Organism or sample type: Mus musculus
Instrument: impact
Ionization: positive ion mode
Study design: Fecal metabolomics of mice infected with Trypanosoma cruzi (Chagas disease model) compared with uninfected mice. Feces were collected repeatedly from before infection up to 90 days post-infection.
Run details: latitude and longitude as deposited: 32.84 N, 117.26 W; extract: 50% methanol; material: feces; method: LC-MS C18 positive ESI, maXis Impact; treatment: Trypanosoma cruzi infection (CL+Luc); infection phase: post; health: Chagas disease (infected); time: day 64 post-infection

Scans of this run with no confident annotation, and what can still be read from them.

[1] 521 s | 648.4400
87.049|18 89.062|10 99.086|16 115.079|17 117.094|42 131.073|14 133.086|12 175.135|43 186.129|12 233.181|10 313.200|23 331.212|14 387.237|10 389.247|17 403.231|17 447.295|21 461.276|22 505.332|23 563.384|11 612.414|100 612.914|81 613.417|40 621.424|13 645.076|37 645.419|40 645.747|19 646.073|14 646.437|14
Ion formula probably C33H62NO11+. The call may need more than this one scan.
Peak formulas, by exact mass: 621.424: C32H61O11+ loss of HCN; 612.414: C33H58NO9+ loss of 2 H2O; 563.384: C29H55O10+ loss of C4H7NO; 461.276: C23H41O9+; 447.295: C23H43O8+; 387.237: C20H35O7+; 331.212: C17H31O6+; 313.200: C17H29O5+; 186.129: C13H16N+; 133.086: C6H13O3+

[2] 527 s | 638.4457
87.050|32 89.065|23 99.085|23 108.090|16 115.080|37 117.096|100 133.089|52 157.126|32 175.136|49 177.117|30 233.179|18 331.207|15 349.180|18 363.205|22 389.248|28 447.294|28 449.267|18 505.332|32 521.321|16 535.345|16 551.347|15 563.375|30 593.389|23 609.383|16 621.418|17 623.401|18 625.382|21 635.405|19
Precursor loses NH3 to 621.418, C2H7N to 593.389.

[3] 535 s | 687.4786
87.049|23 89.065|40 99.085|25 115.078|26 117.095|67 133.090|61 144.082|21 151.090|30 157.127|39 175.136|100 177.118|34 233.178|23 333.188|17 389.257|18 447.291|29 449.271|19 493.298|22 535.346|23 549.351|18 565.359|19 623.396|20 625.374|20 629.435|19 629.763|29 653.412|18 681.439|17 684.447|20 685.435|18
Ion formula probably C39H68NaO8+. The call may need more than this one scan. Much of the strong signal is not assigned to this ion.

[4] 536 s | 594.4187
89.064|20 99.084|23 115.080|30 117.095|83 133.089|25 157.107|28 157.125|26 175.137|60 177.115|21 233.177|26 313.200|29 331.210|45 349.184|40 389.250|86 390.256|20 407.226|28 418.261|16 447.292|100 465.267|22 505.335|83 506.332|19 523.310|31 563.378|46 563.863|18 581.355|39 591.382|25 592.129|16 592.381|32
Precursor loses CH5N to 563.378.

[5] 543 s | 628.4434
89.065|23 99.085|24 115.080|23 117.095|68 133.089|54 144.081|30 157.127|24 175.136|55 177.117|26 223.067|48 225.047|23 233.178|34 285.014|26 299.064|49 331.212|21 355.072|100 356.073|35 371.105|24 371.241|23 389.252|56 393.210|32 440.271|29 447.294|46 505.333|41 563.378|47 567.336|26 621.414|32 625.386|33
Likely siloxane background ion.

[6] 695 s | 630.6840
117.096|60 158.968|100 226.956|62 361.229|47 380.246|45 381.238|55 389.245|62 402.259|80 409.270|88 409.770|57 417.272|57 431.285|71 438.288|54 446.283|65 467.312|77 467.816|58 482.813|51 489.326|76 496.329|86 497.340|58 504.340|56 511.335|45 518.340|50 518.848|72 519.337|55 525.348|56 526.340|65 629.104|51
Likely inorganic or metal-containing ion. This scan alone may not settle the call.

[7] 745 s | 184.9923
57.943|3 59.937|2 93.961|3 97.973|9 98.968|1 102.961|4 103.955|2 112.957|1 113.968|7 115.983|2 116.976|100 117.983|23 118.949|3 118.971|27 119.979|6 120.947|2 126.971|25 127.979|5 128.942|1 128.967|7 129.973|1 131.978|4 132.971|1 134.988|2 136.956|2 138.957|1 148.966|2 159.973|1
Likely inorganic or metal-containing ion.

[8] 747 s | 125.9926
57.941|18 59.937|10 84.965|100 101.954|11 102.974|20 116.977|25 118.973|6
Likely inorganic or metal-containing ion.
